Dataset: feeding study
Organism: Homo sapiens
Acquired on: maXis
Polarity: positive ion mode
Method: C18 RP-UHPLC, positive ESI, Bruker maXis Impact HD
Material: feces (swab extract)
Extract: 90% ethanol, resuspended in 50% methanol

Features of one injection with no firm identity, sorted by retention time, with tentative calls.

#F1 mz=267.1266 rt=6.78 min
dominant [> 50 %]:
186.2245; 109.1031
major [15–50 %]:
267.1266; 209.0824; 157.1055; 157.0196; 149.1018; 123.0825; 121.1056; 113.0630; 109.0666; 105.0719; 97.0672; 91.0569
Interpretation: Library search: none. Formula: undetermined. Low-mass fragments fit 109.1031 C8H13+, 109.0666 C7H9O+.

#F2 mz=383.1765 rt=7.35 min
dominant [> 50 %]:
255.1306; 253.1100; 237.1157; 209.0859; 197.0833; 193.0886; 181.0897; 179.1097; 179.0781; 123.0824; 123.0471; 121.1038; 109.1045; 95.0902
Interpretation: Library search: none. Formula: undetermined.

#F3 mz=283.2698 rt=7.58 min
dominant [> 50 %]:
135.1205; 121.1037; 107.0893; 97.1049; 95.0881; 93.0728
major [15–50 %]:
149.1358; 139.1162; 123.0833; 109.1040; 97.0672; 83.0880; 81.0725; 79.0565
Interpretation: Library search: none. Formula: undetermined.

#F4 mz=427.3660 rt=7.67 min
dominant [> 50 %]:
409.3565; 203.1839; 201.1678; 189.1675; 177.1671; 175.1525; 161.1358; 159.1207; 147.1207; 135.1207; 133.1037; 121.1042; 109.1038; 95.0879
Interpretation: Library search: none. Formula: undetermined. Mass differences fit H2O to 409.3565.

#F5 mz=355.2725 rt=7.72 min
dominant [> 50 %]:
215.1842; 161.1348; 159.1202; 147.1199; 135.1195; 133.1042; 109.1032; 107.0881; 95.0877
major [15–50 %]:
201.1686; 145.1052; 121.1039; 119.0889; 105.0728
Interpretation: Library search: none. Formula: undetermined. Low-mass fragments fit 109.1032 C8H13+.

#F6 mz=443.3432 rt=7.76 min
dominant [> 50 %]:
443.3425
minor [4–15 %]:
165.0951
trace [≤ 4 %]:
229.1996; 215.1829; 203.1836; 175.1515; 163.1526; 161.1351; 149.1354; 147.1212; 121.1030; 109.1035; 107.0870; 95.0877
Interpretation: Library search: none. Formula: undetermined. Low-mass fragments fit 121.1030 C9H13+, 107.0870 C8H11+.

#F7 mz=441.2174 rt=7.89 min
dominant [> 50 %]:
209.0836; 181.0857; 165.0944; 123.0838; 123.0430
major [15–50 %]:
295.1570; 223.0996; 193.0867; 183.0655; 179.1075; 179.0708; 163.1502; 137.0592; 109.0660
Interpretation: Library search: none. Formula: undetermined. Low-mass fragments fit 163.1502 C12H19+.

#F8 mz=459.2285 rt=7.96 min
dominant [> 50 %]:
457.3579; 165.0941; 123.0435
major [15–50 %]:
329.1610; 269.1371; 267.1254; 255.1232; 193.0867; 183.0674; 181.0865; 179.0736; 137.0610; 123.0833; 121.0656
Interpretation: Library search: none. Formula: undetermined.

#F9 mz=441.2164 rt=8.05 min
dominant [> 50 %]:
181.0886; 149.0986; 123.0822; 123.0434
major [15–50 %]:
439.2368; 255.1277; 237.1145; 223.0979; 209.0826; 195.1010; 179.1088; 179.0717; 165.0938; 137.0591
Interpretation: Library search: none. Formula: undetermined.

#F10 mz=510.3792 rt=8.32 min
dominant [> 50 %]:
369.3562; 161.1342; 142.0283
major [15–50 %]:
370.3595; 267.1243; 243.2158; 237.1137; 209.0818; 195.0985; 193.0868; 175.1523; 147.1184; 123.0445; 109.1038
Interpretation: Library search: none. Formula: undetermined.

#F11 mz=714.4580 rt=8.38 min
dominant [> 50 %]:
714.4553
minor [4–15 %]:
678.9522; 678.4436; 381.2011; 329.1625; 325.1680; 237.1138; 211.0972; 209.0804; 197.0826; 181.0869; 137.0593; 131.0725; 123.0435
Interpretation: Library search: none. Ranked ion formulas (unconfirmed): C41H64NO9+ (score 0.09, explains 91%). Mass differences fit 2 H2O to 678.4436.

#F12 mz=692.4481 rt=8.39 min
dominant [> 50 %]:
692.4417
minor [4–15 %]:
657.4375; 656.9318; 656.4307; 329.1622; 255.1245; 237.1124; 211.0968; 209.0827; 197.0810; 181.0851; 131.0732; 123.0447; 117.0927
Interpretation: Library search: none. Formula: undetermined. Mass differences fit 2 H2O to 656.4307. Low-mass fragments fit 117.0927 C6H13O2+.

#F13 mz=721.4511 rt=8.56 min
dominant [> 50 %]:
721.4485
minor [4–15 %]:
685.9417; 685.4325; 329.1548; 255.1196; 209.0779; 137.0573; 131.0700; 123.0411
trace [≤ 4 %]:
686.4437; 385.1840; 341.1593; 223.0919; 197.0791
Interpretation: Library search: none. Formula: undetermined. Mass differences fit 2 H2O to 685.4325.

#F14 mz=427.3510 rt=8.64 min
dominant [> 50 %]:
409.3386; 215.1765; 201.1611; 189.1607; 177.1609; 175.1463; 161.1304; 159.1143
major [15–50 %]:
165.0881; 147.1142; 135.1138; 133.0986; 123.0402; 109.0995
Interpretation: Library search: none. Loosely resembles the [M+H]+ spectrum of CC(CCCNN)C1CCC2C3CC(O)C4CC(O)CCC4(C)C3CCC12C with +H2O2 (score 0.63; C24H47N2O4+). Ranked ion formulas (unconfirmed): C24H47N2O4+ (score 0.75, explains 86%). Top candidate: [M+H]+ of C24H46N2O4. Assuming C24H47N2O4+: peaks explained: 215.1765 C11H23N2O2+, 201.1611 C10H21N2O2+, 189.1607 C9H21N2O2+, 177.1609 C8H21N2O2+, 175.1463 C8H19N2O2+, 165.0881 C5H13N2O4+, 161.1304 C7H17N2O2+, 159.1143 C7H15N2O2+, 147.1142 C6H15N2O2+, 135.1138 C5H15N2O2+, 133.0986 C5H13N2O2+. Mass differences fit H2O to 409.3386.

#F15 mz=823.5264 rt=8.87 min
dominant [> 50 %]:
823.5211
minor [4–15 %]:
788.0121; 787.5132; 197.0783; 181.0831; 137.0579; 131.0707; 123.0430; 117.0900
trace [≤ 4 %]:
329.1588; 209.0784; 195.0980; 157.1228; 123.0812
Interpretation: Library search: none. Formula: undetermined. Mass differences fit 2 H2O to 787.5132.

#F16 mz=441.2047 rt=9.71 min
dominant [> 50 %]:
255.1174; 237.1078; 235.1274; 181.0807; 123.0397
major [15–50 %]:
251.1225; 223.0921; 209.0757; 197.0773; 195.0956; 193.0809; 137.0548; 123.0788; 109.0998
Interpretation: Tentative composition C20H34NaO9+. This scan alone may not settle the call. Some main peaks are unassigned, so the spectrum may be mixed.

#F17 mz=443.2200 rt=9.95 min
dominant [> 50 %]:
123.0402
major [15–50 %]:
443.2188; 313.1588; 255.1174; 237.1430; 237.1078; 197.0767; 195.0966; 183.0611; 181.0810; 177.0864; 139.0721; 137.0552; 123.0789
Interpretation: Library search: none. Ranked ion formulas (unconfirmed): C21H35N2O6S+ (score 0.09, explains 94%).

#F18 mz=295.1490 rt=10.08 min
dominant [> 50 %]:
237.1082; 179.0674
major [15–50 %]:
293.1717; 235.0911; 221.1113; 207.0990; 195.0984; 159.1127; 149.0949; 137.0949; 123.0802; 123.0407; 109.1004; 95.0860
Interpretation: Tentative composition C14H24NaO5+. This scan alone may not settle the call.
Assigned peaks: m/z 95.0860 C7H11+; m/z 149.0949 C8H14NaO+; m/z 179.0674 C8H12NaO3+; m/z 195.0984 C9H16NaO3+; m/z 207.0990 C10H16NaO3+ loss of C4H8O2

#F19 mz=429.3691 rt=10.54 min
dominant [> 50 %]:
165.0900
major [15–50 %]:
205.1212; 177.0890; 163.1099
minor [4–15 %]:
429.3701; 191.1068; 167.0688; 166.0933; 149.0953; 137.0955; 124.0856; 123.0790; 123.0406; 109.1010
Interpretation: Tentative composition C29H49O2+. Class: Prenol lipids. This scan alone may not settle the call.
Chance of each structure: Cc1c(C)c2c(c(C)c1O)CCC(C)(C=CCC(C)CCCC(C)CCCC(C)C)O2 as [M+H]+ 0.27; Cc1c(C)c2c(c(C)c1O)CCC(C)(CCCC(C)CCCC(C)CCCC(C)(C)O)O2 as [M+H-H2O]+ 0.03; Cc1c(C)c2c(c(C)c1O)CCC(C)(CCCC(C)CCCC(C)CCC1CC1C)O2 as [M+H]+ 0.03; not listed 0.67
Assigned peaks: m/z 109.1010 C8H13+; m/z 137.0955 C9H13O+; m/z 149.0953 C10H13O+; m/z 165.0900 C10H13O2+; m/z 191.1068 C12H15O2+; m/z 205.1212 C13H17O2+; m/z 429.3701 C29H49O2+ (precursor)

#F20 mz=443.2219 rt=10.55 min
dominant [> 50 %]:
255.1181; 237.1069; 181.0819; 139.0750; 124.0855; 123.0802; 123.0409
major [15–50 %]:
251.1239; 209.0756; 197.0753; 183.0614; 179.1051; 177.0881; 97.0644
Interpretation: Tentative composition C20H36NaO9+. This scan alone may not settle the call.
Assigned peaks: m/z 97.0644 C6H9O+; m/z 177.0881 C9H14NaO2+; m/z 179.1051 C9H16NaO2+; m/z 183.0614 C7H12NaO4+; m/z 251.1239 C12H20NaO4+

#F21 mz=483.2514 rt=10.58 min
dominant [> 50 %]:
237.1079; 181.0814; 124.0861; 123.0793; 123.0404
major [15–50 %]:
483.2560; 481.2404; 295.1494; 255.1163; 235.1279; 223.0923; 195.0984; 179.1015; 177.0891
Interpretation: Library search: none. Formula: undetermined.

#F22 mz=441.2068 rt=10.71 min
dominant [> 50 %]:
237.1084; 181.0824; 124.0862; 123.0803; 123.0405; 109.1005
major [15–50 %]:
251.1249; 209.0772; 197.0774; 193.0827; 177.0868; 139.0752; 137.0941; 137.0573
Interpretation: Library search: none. Formula: undetermined.

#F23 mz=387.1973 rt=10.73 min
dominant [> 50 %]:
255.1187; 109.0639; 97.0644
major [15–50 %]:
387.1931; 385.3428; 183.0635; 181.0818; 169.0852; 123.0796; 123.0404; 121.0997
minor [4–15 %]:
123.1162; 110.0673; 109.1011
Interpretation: Tentative composition C17H32NaO8+. This ion alone may not settle the call.
Assigned peaks: m/z 97.0644 C6H9O+; m/z 109.1011 C8H13+; m/z 183.0635 C7H12NaO4+; m/z 255.1187 C11H20NaO5+

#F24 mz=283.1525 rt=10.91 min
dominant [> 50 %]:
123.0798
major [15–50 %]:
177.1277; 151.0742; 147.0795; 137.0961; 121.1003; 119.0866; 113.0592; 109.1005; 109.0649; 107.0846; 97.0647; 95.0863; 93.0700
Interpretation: [M+H]+ of C15H22O5; best candidate, uncertain: artemisinin, CC1CCC2C(C)C(=O)OC3OC4(C)CCC1C32OO4.
Chance of each structure for C15H22O5 [M+H]+: artemisinin, CC1CCC2C(C)C(=O)OC3OC4(C)CCC1C32OO4 0.69; CC1CCC2CC(=O)OC3(C)OC4(C)CCC1C23OO4 0.05; CC1CCC23OOC(C)(O2)C2OC3(C1)C(C)C(=O)C2C 0.04; CC1COC2OC3(C)CCC4C(C)C(=O)CC1C24OO3 0.03; not listed 0.19
Assigned peaks: m/z 93.0700 C7H9+; m/z 95.0863 C7H11+; m/z 97.0647 C6H9O+; m/z 107.0846 C8H11+; m/z 109.0649 C7H9O+; m/z 109.1005 C8H13+; m/z 113.0592 C6H9O2+; m/z 119.0866 C9H11+; m/z 121.1003 C9H13+; m/z 137.0961 C9H13O+; m/z 147.0795 C10H11O+; m/z 151.0742 C9H11O2+; m/z 177.1277 C12H17O+

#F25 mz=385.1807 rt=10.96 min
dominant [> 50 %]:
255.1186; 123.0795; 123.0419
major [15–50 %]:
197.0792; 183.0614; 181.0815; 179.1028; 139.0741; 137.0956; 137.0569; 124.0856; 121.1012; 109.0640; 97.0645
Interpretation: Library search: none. Formula: undetermined.

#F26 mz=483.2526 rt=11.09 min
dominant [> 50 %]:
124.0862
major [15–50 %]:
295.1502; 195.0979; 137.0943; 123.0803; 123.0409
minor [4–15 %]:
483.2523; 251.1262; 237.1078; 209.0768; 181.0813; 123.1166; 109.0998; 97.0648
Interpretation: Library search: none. Formula: undetermined.

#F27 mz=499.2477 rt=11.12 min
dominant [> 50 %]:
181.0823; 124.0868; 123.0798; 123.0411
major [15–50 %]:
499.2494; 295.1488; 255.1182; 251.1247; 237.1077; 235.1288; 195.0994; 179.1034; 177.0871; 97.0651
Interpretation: Tentative composition C23H40NaO10+.
Assigned peaks: m/z 97.0651 C6H9O+; m/z 179.1034 C9H16NaO2+; m/z 181.0823 C8H14NaO3+; m/z 195.0994 C9H16NaO3+; m/z 235.1288 C12H20NaO3+; m/z 251.1247 C12H20NaO4+; m/z 255.1182 C20H15+; m/z 499.2494 C23H40NaO10+ (precursor)

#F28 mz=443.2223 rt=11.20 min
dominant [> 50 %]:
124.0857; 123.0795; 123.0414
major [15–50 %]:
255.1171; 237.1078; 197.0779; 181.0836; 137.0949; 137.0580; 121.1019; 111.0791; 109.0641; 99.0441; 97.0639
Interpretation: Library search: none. Formula: undetermined. Low-mass fragments fit 121.1019 C9H13+.

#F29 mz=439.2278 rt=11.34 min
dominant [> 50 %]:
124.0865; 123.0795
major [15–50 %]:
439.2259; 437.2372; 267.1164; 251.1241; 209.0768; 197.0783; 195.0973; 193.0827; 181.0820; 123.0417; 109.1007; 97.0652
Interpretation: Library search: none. Formula: undetermined.
